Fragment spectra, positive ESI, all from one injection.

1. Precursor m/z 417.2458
strong (>30%): 417.2459 [precursor] 70.0644 [C4H8N+]
medium (5-30%): 400.2191 [C17H30N5O6+ (loss of NH3)] 304.1644 290.1611 287.1335 243.1474 241.1302 [C10H17N4O3+] 227.1010 [C8H13N5O3+•] 200.1087 199.1066 190.0836 171.1269 157.1071 157.0970 [C7H13N2O2+] 140.0835 132.1060 129.1052 127.0893 118.0650 [C8H8N+] 112.0875 [C5H10N3+] 88.0746 86.0956 [C5H12N+] 84.0818 [C5H10N+] 84.0436 [C4H6NO+] 72.0795 71.0484 [C4H7O+] 60.0548
Result: [M+H]+ of C17H32N6O6; a weak lead is Arg-Glu-Ile, CCC(C)C(NC(=O)C(CCC(=O)O)NC(=O)C(N)CCCN=C(N)N)C(=O)O or something close to it. RT 284 s.
Candidates for C17H32N6O6 [M+H]+, with the chance of each: 0.17 Arg-Glu-Ile, CCC(C)C(NC(=O)C(CCC(=O)O)NC(=O)C(N)CCCN=C(N)N)C(=O)O | 0.11 Arg-Glu-Leu, CC(C)CC(NC(=O)C(CCC(=O)O)NC(=O)C(N)CCCN=C(N)N)C(=O)O | 0.72 not listed

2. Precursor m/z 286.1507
strong (>30%): 129.1027 [C6H13N2O+] 120.0848 112.0871 [C5H10N3+] 110.0707 [C5H8N3+] 84.0793 70.0648 [C4H8N+]
medium (5-30%): 286.1523 [precursor] 258.1545 241.1274 212.1014 207.0238 195.1167 192.0531 [C9H8N2O3+•] 157.1083 [C6H13N4O+] 153.0416 [C5H5N4O2+] 147.1201 141.1015 [C7H13N2O+] 111.0906 111.0743 111.0175 98.0584 86.0956 [C5H12N+] 85.0377 84.0441 [C4H6NO+] 82.0640 80.0509 80.0154 60.0537
Result: Ion formula probably C11H20N5O4+. RT 284 s.

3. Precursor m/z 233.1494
strong (>30%): 74.0596 [C3H8NO+]
medium (5-30%): 132.1023 [C6H14NO2+] 86.0959 [C5H12N+] 56.0487 [C3H6N+]
weak (<5%): 187.1451 [C9H19N2O2+ (loss of CH2O2)] 84.0438 75.0627 58.0646 57.0333 [C3H5O+]
Result: C10H21N2O4+; most likely C10H20N2O4 as [M+H]+. No structure assigned. RT 285 s.
Candidates for C10H20N2O4 [M+H]+, with the chance of each: 0.30 Threonylleucine, CC(C)CC(NC(=O)C(N)C(C)O)C(=O)O | 0.10 Thr-Ile, CCC(C)C(NC(=O)C(N)C(C)O)C(=O)O | 0.60 not listed

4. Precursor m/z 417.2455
strong (>30%): 417.2438 [precursor] 70.0647 [C4H8N+]
medium (5-30%): 400.2220 304.1615 [C11H22N5O5+] 287.1317 269.1675 269.1264 243.1316 241.1296 [C10H17N4O3+] 227.1020 [C10H15N2O4+] 200.1025 [C8H14N3O3+] 199.1065 [C7H13N5O2+•] 178.0614 [C8H8N3O2+] 115.0879 112.0862 [C5H10N3+] 110.0708 [C5H8N3+] 102.0551 [C4H8NO2+] 89.0796 88.0732 86.0957 [C5H12N+] 84.0801 [C5H10N+] 84.0459 74.0598 [C3H8NO+] 72.0814 [C4H10N+] 71.0678 71.0605 [C3H7N2+] 71.0474 55.0541 [C4H7+]
Result: C17H33N6O6+; most likely C17H32N6O6 as [M+H]+. No structure assigned. RT 285 s.

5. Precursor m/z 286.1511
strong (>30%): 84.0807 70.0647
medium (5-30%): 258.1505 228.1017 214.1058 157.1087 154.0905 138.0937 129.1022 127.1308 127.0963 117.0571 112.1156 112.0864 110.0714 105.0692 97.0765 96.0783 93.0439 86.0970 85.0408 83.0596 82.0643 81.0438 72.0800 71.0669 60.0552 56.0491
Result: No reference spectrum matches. Ranked ion formulas (unconfirmed): C11H20N5O4+ (72% of fragment height). Low-mass fragments fit 112.0864 C5H10N3+, 105.0692 C8H9+, 97.0765 C5H9N2+, 93.0439 C5H5N2+, 86.0970 C5H12N+, 84.0807 C5H10N+, 83.0596 C4H7N2+, 82.0643 C5H8N+, 72.0800 C4H10N+, 70.0647 C4H8N+, 56.0491 C3H6N+. Often a marker: 86.0970 (leucine or isoleucine immonium), 84.0807 (lysine or pipecolate immonium), 70.0647 (proline immonium); isomers are possible. RT 285 s.

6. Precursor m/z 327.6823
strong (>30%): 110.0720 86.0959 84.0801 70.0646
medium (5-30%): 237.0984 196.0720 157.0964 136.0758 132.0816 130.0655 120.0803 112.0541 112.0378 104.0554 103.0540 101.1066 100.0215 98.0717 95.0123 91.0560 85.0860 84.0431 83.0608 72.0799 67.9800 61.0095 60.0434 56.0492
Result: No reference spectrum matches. No confident formula. Low-mass fragments fit 120.0803 C8H10N+, 103.0540 C8H7+, 101.1066 C5H13N2+, 95.0123 C5H3O2+, 86.0959 C5H12N+, 84.0801 C5H10N+, 83.0608 C4H7N2+, 70.0646 C4H8N+, 56.0492 C3H6N+. Often a marker: 86.0959 (leucine or isoleucine immonium), 84.0801 (lysine or pipecolate immonium), 70.0646 (proline immonium); isomers are possible. RT 285 s.

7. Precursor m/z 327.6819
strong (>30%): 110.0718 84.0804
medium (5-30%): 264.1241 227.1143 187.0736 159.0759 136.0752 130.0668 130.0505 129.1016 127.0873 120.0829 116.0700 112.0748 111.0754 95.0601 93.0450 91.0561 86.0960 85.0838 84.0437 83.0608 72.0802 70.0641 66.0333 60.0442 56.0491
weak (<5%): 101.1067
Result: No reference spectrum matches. No confident formula. Low-mass fragments fit 127.0873 C6H11N2O+, 116.0700 C5H10NO2+, 95.0601 C5H7N2+, 93.0450 C5H5N2+, 86.0960 C5H12N+, 84.0804 C5H10N+, 84.0437 C4H6NO+, 83.0608 C4H7N2+, 72.0802 C4H10N+, 66.0333 C4H4N+, 60.0442 C2H6NO+, 56.0491 C3H6N+. Often a marker: 84.0804 (lysine or pipecolate immonium), 84.0437 (glutamate or glutamine fragment); isomers are possible. RT 286 s.

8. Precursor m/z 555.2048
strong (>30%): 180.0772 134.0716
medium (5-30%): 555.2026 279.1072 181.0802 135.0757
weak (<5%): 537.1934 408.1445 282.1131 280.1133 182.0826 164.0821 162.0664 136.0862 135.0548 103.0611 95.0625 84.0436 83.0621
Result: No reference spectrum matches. No confident formula. RT 286 s.

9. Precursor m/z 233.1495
strong (>30%): 74.0592 [C3H8NO+]
medium (5-30%): 132.1023 [C6H14NO2+] 86.0958 [C5H12N+] 56.0492 [C3H6N+]
weak (<5%): 187.1447 [C9H19N2O2+ (loss of CH2O2)] 169.1332 101.0715 84.0440 75.0627 58.0643 57.0331
Result: C10H21N2O4+; most likely C10H20N2O4 as [M+H]+. No structure assigned. RT 287 s.
Candidates for C10H20N2O4 [M+H]+, with the chance of each: 0.30 Threonylleucine, CC(C)CC(NC(=O)C(N)C(C)O)C(=O)O | 0.10 Thr-Ile, CCC(C)C(NC(=O)C(N)C(C)O)C(=O)O | 0.60 not listed

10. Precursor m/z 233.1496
strong (>30%): 74.0592 [C3H8NO+]
medium (5-30%): 187.1441 [C9H19N2O2+ (loss of CH2O2)] 132.1023 [C6H14NO2+] 86.0962 [C5H12N+] 56.0487 [C3H6N+]
weak (<5%): 84.0442 58.0648 57.0329
Result: C10H21N2O4+; most likely C10H20N2O4 as [M+H]+. No structure assigned. Class: Carboxylic acids and derivatives. RT 287 s.
Candidates for C10H20N2O4 [M+H]+, with the chance of each: 0.30 Threonylleucine, CC(C)CC(NC(=O)C(N)C(C)O)C(=O)O | 0.10 Thr-Ile, CCC(C)C(NC(=O)C(N)C(C)O)C(=O)O | 0.60 not listed

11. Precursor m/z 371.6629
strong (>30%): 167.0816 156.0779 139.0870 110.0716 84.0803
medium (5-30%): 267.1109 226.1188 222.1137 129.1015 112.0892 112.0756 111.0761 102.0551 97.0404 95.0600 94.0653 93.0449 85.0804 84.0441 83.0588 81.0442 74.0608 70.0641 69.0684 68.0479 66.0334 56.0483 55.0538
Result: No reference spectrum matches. No confident formula. Low-mass fragments fit 139.0870 C7H11N2O+, 102.0551 C4H8NO2+, 97.0404 C4H5N2O+, 95.0600 C5H7N2+, 94.0653 C6H8N+, 93.0449 C5H5N2+, 84.0803 C5H10N+, 84.0441 C4H6NO+, 81.0442 C4H5N2+, 74.0608 C3H8NO+, 66.0334 C4H4N+, 55.0538 C4H7+. Often a marker: 84.0803 (lysine or pipecolate immonium); isomers are possible. RT 288 s.

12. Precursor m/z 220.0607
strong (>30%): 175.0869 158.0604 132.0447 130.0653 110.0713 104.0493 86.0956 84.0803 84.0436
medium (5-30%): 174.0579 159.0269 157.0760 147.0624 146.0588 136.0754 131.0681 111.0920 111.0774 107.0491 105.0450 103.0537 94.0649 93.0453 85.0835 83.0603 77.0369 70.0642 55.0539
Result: The ion is C11H10NO4+. Another ion of the same compound would help confirm this. RT 289 s.

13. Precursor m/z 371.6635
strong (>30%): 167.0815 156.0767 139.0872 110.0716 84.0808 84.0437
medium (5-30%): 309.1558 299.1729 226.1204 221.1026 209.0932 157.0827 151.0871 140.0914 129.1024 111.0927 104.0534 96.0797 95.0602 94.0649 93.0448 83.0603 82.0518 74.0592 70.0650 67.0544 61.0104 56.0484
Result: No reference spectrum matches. No confident formula. Low-mass fragments fit 156.0767 C6H10N3O2+, 151.0871 C8H11N2O+, 139.0872 C7H11N2O+, 111.0927 C6H11N2+, 95.0602 C5H7N2+, 94.0649 C6H8N+, 93.0448 C5H5N2+, 84.0808 C5H10N+, 84.0437 C4H6NO+, 83.0603 C4H7N2+, 74.0592 C3H8NO+, 70.0650 C4H8N+, 67.0544 C5H7+. Often a marker: 84.0808 (lysine or pipecolate immonium), 84.0437 (glutamate or glutamine fragment), 70.0650 (proline immonium); isomers are possible. RT 289 s.

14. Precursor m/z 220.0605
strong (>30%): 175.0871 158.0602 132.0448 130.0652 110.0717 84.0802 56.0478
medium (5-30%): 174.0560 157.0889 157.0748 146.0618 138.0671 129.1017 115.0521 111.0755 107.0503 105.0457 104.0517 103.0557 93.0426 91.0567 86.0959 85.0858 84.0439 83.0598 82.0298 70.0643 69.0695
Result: The ion is C11H10NO4+. Another ion of the same compound would help confirm this. RT 290 s.

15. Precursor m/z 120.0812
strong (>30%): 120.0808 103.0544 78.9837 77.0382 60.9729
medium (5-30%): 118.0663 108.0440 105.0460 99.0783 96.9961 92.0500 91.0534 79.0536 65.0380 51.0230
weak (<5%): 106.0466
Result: The ion is C8H10N+. May be an in-source fragment. RT 290 s.

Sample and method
Source: Pseudomonas aeruginosa
Instrument: timsTOF Pro
Method: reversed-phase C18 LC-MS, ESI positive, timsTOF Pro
Strain: isolate MHH17767
Material: bacterial cell pellet
Time: grown to OD600 about 2
Extract: methanol
Medium: LB medium
Study: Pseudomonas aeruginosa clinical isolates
Keywords: Pseudomonas aeruginosa
